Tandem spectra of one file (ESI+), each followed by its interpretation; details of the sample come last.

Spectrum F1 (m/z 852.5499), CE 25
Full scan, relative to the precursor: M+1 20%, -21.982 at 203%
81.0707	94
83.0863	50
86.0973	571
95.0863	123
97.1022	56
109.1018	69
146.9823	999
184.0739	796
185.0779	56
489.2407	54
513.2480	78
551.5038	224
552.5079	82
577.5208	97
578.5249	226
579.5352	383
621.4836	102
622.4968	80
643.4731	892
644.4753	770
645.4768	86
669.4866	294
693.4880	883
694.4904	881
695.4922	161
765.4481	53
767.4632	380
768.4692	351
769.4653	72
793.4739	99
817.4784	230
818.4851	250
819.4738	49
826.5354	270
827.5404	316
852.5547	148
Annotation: Low-mass fragments fit 109.1018 C8H13+, 97.1022 C7H13+, 95.0863 C7H11+, 86.0973 C5H12N+, 81.0707 C6H9+. RT = 7.6 min

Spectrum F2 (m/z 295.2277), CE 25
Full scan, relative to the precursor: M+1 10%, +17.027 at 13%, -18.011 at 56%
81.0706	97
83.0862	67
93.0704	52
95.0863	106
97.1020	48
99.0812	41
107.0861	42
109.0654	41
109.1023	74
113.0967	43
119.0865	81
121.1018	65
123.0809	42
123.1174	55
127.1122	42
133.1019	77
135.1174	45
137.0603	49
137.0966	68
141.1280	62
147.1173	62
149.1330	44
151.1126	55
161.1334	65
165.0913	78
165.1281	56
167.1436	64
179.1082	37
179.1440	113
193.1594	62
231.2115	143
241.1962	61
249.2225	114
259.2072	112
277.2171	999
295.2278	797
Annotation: Ion C18H31O3+, likely [M+H]+ of C18H30O3; structure open. RT = 7.6 min

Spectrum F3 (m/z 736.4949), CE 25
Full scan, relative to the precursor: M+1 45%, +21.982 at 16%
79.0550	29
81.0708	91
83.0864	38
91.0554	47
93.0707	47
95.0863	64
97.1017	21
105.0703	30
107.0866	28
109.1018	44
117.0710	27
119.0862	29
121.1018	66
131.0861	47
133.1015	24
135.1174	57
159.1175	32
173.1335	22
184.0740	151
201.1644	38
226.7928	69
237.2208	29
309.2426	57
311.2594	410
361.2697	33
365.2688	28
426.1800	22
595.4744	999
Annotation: The ion is C41H71NO8P+. RT = 7.6 min

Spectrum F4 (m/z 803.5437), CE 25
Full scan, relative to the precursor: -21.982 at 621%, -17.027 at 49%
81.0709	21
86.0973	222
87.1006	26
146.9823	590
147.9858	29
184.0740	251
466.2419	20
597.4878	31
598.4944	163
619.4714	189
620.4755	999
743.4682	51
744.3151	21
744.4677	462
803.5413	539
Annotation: Lipid PC 36:5 (C44H78NO8P, [M+Na]+); chains and positions are not fixed. What was isolated is the M+1 isotope of that ion. RT = 7.7 min

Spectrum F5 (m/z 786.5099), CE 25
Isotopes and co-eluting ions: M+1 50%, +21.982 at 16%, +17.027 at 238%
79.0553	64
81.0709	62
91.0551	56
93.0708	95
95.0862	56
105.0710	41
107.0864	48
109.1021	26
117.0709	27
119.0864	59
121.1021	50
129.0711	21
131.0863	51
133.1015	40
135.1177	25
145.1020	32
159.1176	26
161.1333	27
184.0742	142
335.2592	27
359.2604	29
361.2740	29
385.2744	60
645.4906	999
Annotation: The ion is C45H73NO8P+. RT = 7.6 min

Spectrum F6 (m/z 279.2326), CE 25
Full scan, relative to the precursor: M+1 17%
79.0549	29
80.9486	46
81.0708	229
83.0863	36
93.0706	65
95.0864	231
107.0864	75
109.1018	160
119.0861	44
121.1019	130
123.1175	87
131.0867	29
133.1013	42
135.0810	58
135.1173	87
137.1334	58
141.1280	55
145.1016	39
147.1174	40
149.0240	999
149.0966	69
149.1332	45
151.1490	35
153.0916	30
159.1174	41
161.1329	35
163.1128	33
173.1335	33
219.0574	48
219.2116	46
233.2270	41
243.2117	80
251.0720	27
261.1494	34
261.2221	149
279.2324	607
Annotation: The ion is C18H31O2+. RT = 7.7 min

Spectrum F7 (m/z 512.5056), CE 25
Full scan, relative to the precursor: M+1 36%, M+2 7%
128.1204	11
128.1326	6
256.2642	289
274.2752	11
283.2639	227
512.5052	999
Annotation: Ion formula probably C32H66NO3+. This scan alone may not settle the call. RT = 7.7 min

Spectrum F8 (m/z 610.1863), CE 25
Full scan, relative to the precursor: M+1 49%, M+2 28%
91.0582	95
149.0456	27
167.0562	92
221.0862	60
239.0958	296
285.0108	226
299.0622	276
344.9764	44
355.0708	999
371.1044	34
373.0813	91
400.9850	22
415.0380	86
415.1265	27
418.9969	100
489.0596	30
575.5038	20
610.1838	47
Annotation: Likely siloxane background ion. RT = 7.6 min

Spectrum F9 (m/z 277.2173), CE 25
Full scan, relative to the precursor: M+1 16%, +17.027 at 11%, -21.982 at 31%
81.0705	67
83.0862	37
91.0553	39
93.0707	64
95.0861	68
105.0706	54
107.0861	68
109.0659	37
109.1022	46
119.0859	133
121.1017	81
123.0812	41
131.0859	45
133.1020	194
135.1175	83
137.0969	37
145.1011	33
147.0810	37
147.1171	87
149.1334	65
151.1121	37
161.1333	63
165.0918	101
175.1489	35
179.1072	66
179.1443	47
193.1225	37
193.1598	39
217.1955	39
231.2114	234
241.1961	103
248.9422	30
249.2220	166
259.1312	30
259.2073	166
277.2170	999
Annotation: The ion is C18H29O2+. RT = 7.5 min.
Peak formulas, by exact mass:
277.2170 C18H29O2+ (precursor)
259.2073 C18H27O+ loss of H2O
241.1961 C18H25+ loss of 2 H2O
193.1598 C13H21O+ loss of C5H8O
179.1443 C12H19O+ loss of C6H10O
179.1072 C11H15O2+ loss of C7H14
175.1489 C13H19+ loss of C5H10O2
165.0918 C10H13O2+ loss of C8H16
161.1333 C12H17+ loss of C6H12O2
151.1121 C10H15O+ loss of C8H14O
149.1334 C11H17+ loss of C7H12O2
147.1171 C11H15+ loss of C7H14O2
147.0810 C10H11O+ loss of C8H18O
137.0969 C9H13O+ loss of C9H16O
135.1175 C10H15+ loss of C8H14O2
133.1020 C10H13+ loss of C8H16O2
131.0859 C10H11+ loss of C8H18O2
123.0812 C8H11O+ loss of C10H18O
121.1017 C9H13+ loss of C9H16O2
119.0859 C9H11+ loss of C9H18O2
109.1022 C8H13+ loss of C10H16O2
109.0659 C7H9O+ loss of C11H20O
107.0861 C8H11+ loss of C10H18O2
105.0706 C8H9+ loss of C10H20O2
95.0861 C7H11+ loss of C11H18O2
93.0707 C7H9+ loss of C11H20O2
91.0553 C7H7+ loss of C11H22O2
83.0862 C6H11+ loss of C12H18O2
81.0705 C6H9+ loss of C12H20O2

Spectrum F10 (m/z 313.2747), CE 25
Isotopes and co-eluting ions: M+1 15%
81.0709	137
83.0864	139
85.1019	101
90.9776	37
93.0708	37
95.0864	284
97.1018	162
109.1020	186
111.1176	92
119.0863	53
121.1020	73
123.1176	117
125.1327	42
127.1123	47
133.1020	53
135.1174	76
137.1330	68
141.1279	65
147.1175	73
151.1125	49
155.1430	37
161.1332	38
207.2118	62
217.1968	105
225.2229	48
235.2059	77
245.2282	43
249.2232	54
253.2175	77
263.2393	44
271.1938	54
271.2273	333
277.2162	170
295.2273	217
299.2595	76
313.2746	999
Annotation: The ion is C19H37O3+. May be an in-source fragment. RT = 7.6 min.
Peak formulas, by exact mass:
313.2746 C19H37O3+ (precursor)
299.2595 C18H35O3+ loss of CH2
263.2393 C18H31O+ loss of CH6O2
253.2175 C16H29O2+ loss of C3H8O
249.2232 C17H29O+ loss of C2H8O2
245.2282 C18H29+ loss of CH8O3
225.2229 C15H29O+ loss of C4H8O2
217.1968 C16H25+ loss of C3H12O3
207.2118 C15H27+ loss of C4H10O3
161.1332 C12H17+ loss of C7H20O3
151.1125 C10H15O+ loss of C9H22O2
147.1175 C11H15+ loss of C8H22O3
141.1279 C9H17O+ loss of C10H20O2
137.1330 C10H17+ loss of C9H20O3
135.1174 C10H15+ loss of C9H22O3
133.1020 C10H13+ loss of C9H24O3
127.1123 C8H15O+ loss of C11H22O2
125.1327 C9H17+ loss of C10H20O3
123.1176 C9H15+ loss of C10H22O3
121.1020 C9H13+ loss of C10H24O3
119.0863 C9H11+ loss of C10H26O3
111.1176 C8H15+
109.1020 C8H13+
97.1018 C7H13+
95.0864 C7H11+
93.0708 C7H9+
85.1019 C6H13+
83.0864 C6H11+
81.0709 C6H9+

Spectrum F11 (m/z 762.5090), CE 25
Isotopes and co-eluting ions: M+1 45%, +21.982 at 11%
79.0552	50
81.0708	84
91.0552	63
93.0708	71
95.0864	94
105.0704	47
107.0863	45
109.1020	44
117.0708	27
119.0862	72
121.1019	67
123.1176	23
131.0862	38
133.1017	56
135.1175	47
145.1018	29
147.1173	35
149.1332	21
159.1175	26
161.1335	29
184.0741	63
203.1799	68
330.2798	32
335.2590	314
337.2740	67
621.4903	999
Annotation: The ion is C43H73NO8P+. RT = 7.7 min

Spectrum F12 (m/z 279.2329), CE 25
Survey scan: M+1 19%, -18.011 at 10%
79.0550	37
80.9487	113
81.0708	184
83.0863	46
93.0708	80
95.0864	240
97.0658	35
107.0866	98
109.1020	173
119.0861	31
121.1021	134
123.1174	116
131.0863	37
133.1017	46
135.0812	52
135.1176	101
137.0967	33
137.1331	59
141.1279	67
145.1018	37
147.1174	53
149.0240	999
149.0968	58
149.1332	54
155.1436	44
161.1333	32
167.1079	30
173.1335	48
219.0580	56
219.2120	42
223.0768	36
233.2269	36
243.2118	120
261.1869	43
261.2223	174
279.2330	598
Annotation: The ion is C18H31O2+. Likely class: Fatty Acyls. RT = 7.5 min.
Peak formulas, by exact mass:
279.2330 C18H31O2+ (precursor)
261.2223 C18H29O+ loss of H2O
243.2118 C18H27+ loss of 2 H2O
219.2120 C16H27+ loss of C2H4O2
155.1436 C10H19O+ loss of C8H12O
149.1332 C11H17+ loss of C7H14O2
149.0968 C10H13O+ loss of C8H18O
147.1174 C11H15+ loss of C7H16O2
141.1279 C9H17O+ loss of C9H14O
137.1331 C10H17+ loss of C8H14O2
135.1176 C10H15+ loss of C8H16O2
135.0812 C9H11O+ loss of C9H20O
133.1017 C10H13+ loss of C8H18O2
123.1174 C9H15+ loss of C9H16O2
121.1021 C9H13+ loss of C9H18O2
109.1020 C8H13+ loss of C10H18O2
107.0866 C8H11+ loss of C10H20O2
95.0864 C7H11+ loss of C11H20O2
93.0708 C7H9+ loss of C11H22O2
83.0863 C6H11+ loss of C12H20O2
81.0708 C6H9+ loss of C12H22O2

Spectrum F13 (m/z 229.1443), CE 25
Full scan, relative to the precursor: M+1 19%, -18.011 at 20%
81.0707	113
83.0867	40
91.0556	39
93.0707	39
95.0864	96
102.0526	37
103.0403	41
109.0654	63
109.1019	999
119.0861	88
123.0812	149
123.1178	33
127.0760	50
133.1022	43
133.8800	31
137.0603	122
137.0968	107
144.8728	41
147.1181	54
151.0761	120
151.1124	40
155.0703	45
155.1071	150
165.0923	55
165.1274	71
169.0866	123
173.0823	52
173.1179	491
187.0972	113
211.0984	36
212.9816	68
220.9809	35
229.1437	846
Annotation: Mass differences fit C3H6 to 187.0972. Formula candidates: C12H21O4+ (79% of fragment height). Top candidate: [M+H]+ of C12H20O4. Assuming C12H21O4+: assigned ions: 187.0972 C9H15O4+, 173.1179 C9H17O3+, 173.0823 C8H13O4+, 169.0866 C9H13O3+, 165.0923 C10H13O2+, 155.1071 C9H15O2+, 151.0761 C9H11O2+, 147.1181 C11H15+, 137.0968 C9H13O+, 133.1022 C10H13+, 127.0760 C7H11O2+, 123.0812 C8H11O+, 119.0861 C9H11+, 109.1019 C8H13+, 109.0654 C7H9O+, 103.0403 C4H7O3+, 95.0864 C7H11+, 83.0867 C6H11+, 81.0707 C6H9+. RT = 7.6 min

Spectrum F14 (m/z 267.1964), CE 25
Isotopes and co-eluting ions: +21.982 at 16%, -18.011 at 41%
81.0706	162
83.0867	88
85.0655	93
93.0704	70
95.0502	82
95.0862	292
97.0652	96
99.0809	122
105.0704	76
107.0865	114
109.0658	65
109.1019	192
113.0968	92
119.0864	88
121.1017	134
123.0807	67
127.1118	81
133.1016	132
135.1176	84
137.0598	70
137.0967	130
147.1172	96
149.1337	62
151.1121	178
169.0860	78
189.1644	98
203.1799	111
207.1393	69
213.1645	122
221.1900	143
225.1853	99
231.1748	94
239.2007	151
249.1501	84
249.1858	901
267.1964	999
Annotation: The ion is C16H27O3+. RT = 7.6 min.
Peak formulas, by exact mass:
267.1964 C16H27O3+ (precursor)
207.1393 C13H19O2+ loss of C3H8O
189.1644 C14H21+ loss of C2H6O3
151.1121 C10H15O+ loss of C6H12O2
149.1337 C11H17+ loss of C5H10O3
147.1172 C11H15+ loss of C5H12O3
137.0967 C9H13O+ loss of C7H14O2
137.0598 C8H9O2+ loss of C8H18O
135.1176 C10H15+ loss of C6H12O3
133.1016 C10H13+ loss of C6H14O3
127.1118 C8H15O+ loss of C8H12O2
123.0807 C8H11O+ loss of C8H16O2
121.1017 C9H13+ loss of C7H14O3
119.0864 C9H11+ loss of C7H16O3
113.0968 C7H13O+ loss of C9H14O2
109.1019 C8H13+ loss of C8H14O3
109.0658 C7H9O+ loss of C9H18O2
107.0865 C8H11+ loss of C8H16O3
105.0704 C8H9+ loss of C8H18O3
99.0809 C6H11O+ loss of C10H16O2
97.0652 C6H9O+ loss of C10H18O2
95.0862 C7H11+ loss of C9H16O3
95.0502 C6H7O+ loss of C10H20O2
93.0704 C7H9+ loss of C9H18O3
85.0655 C5H9O+ loss of C11H18O2
83.0867 C6H11+ loss of C10H16O3
81.0706 C6H9+ loss of C10H18O3

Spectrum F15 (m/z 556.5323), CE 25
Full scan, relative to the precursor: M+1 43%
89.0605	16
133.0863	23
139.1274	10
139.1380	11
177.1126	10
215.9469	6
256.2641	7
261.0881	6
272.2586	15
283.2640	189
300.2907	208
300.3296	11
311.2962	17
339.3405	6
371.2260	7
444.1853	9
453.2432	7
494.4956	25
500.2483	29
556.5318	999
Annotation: Ion formula probably C34H70NO4+. The call may need more than this one scan. RT = 7.5 min

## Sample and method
Mass spectrometer: Thermo Q Exactive Plus Orbitrap
Run type: pooled QC
Method: positive mode, reversed phase C18
Sample: material: Liver; chromatography: Reversed phase; ACQUITY UPLC CSH C18 (100 x 2.1mm,1.7um)
Data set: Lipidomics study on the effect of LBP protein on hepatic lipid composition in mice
